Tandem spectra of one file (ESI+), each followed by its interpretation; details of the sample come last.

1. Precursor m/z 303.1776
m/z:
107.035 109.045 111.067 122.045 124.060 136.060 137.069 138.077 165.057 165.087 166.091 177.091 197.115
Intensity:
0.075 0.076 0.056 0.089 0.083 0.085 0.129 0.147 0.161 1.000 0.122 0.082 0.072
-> Tentative composition C11H23N6O4+. Retention time: 118 s.
Peaks: 111.067 = C4H7N4+ (C7H16N2O4 lost); 124.060 = C3H10NO4+ (C8H13N5 lost); 136.060 = C4H10NO4+ (C7H13N5 lost); 137.069 = C5H7N5+•; 138.077 = C5H8N5+ (C6H15NO4 lost); 165.087 = C5H13N2O4+ (C6H10N4 lost); 197.115 = C7H13N6O+ (C4H10O3 lost)

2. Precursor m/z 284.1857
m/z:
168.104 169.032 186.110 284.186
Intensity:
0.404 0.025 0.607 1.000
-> Tentative composition C15H26NO4+. Some main peaks are unassigned, so the spectrum may be mixed. Retention time: 139 s.

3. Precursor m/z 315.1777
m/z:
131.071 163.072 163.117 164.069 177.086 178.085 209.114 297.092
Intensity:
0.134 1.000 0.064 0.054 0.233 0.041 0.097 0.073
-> Unassigned. Retention time: 141 s.

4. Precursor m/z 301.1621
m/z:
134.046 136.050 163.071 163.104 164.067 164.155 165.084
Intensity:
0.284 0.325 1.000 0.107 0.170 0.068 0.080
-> Likely formula C11H20N6O4 ([M+H]+, ion C11H21N6O4+). A better scan would help confirm this. Retention time: 126 s.
Chance of each structure: COCNc1nc(N(CO)COC)nc(N(CO)COC)n1 as [M+H-H2O]+ (0.15); COCNc1nc(NC(C)=O)nc(N(COC)COC)n1 as [M+H]+ (0.06); COCN(CO)c1nc(NCO)nc(N(COC)COC)n1 as [M+H-H2O]+ (0.05); COCNc1nc(N(C)COC)nc(N(C=O)COC)n1 as [M+H]+ (0.03); other (0.71)
Peaks: 134.046 = C5H4N5+ (C6H17NO4 lost); 136.050 = C6H6N3O+ (C5H15N3O3 lost); 163.071 = C5H11N2O4+ (C6H10N4 lost); 164.067 = C4H10N3O4+ (C7H11N3 lost)

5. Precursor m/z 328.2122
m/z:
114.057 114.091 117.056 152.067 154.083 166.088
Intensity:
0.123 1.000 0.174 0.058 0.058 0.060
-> Ranked ion formulas (unconfirmed): C17H30NO5+ (59% of fragment height). Retention time: 136 s.

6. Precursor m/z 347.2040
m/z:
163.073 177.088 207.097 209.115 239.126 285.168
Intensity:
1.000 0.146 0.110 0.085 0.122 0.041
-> Tentatively COCNc1nc(N(COC)COC)nc(N(COC)COC)n1 (C13H26N6O5, [M+H]+). Retention time: 143 s.
Chance of each structure for C13H26N6O5 [M+H]+: COCNc1nc(N(COC)COC)nc(N(COC)COC)n1 (0.68); other (0.32)
Peaks: 163.073 = C6H7N6+ (C7H20O5 lost); 177.088 = C7H9N6+ (C6H18O5 lost); 207.097 = C7H15N2O5+ (C6H12N4 lost); 239.126 = C11H17N3O3+•

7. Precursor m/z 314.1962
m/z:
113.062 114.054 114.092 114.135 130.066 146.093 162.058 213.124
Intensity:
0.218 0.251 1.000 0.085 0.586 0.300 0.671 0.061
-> Tentative composition C16H28NO5+. A better scan would help confirm this. Retention time: 124 s.
Peaks: 114.054 = C5H8NO2+; 114.092 = C6H12NO+

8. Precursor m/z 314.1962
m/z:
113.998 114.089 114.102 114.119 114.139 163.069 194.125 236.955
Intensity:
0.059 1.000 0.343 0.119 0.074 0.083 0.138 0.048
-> The ion is C16H28NO5+. A better scan would help confirm this. Retention time: 131 s.

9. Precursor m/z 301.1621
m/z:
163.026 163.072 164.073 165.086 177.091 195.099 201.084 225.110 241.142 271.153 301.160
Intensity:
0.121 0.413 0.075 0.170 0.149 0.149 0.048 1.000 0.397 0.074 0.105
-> Likely formula C11H20N6O4 ([M+H]+, ion C11H21N6O4+). A better scan would help confirm this. Retention time: 126 s.
Peaks: 163.026 = C8H5NO3+•; 165.086 = C5H13N2O4+ (C6H8N4 lost); 195.099 = C7H11N6O+ (C4H10O3 lost); 225.110 = C8H13N6O2+ (C3H8O2 lost); 301.160 = C11H21N6O4+ (precursor)

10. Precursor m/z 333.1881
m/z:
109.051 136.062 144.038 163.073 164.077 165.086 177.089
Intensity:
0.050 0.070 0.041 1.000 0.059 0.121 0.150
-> Likely formula C12H24N6O5 ([M+H]+, ion C12H25N6O5+). A better scan would help confirm this. Retention time: 125 s.
Chance of each structure for C12H24N6O5 [M+H]+: COCN(COC)c1nc(NCO)nc(N(COC)COC)n1 (0.42); COCNc1nc(N(CO)COC)nc(N(COC)COC)n1 (0.27); other (0.31)
Peaks: 109.051 = C4H5N4+; 136.062 = C5H6N5+ (C7H19NO5 lost); 163.073 = C6H7N6+ (C6H18O5 lost); 165.086 = C5H13N2O4+ (C7H12N4O lost)

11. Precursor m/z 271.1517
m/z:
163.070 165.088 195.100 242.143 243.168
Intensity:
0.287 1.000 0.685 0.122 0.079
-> Unknown. Retention time: 114 s.

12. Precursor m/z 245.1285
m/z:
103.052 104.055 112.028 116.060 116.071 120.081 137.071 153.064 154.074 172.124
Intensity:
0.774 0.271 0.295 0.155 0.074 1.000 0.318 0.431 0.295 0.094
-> [M+H]+ of C14H16N2O2; a weak lead is cyclo(L-Phe-D-Pro), O=C1NC(Cc2ccccc2)C(=O)N2CCCC12 or something close to it. Likely class: Carboxylic acids and derivatives. A better scan would help confirm this. Retention time: 121 s.
Chance of each structure for C14H16N2O2 [M+H]+: cyclo(L-Phe-D-Pro), O=C1NC(Cc2ccccc2)C(=O)N2CCCC12 (0.68); other (0.32)
Peaks: 112.028 = C4H4N2O2+•; 116.071 = C5H10NO2+ (C9H7N lost); 120.081 = C8H10N+ (C6H7NO2 lost); 137.071 = C7H9N2O+ (C7H8O lost); 154.074 = C7H10N2O2+•

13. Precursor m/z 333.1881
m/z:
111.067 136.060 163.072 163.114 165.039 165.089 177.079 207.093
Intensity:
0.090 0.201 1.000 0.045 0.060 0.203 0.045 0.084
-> Likely formula C12H24N6O5 ([M+H]+, ion C12H25N6O5+). A better scan would help confirm this. Retention time: 127 s.
Chance of each structure for C12H24N6O5 [M+H]+: COCN(COC)c1nc(NCO)nc(N(COC)COC)n1 (0.42); COCNc1nc(N(CO)COC)nc(N(COC)COC)n1 (0.27); other (0.31)
Peaks: 111.067 = C4H7N4+; 136.060 = C4H10NO4+ (C8H15N5O lost)

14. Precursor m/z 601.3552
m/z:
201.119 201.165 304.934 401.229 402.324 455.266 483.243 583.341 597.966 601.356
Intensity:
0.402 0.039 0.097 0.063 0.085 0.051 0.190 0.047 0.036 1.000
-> The ion is C27H49N6O9+. A better scan would help confirm this. Retention time: 118 s.

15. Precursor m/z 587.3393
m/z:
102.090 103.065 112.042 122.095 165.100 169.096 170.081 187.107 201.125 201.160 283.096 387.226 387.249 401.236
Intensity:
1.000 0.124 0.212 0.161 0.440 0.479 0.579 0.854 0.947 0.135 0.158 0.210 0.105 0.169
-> Likely desmethylenylnocardamine, O=C1CCC(=O)N(O)CCCCCNC(=O)CCC(=O)N(O)CCCCNC(=O)CCC(=O)N(O)CCCCCN1 (C26H46N6O9, [M+H]+). Retention time: 110 s.
Chance of each structure for C26H46N6O9 [M+H]+: desmethylenylnocardamine, O=C1CCC(=O)N(O)CCCCCNC(=O)CCC(=O)N(O)CCCCNC(=O)CCC(=O)N(O)CCCCCN1 (0.86); other (0.14)
Peaks: 170.081 = C8H12NO3+; 187.107 = C8H15N2O3+; 201.125 = C12H15N3+•; 201.160 = C10H21N2O2+; 387.226 = C17H31N4O6+

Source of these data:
Organism: Salinispora arenicola
Instrument: 6520 Quadrupole Time-of-Flight LC/MS
Sample metadata: setting: isolation site: Sea of Cortez; time: day 12; medium: A1 medium; extract: ethyl acetate; strain: CNH_643
Data set: Salinispora chemotyping project
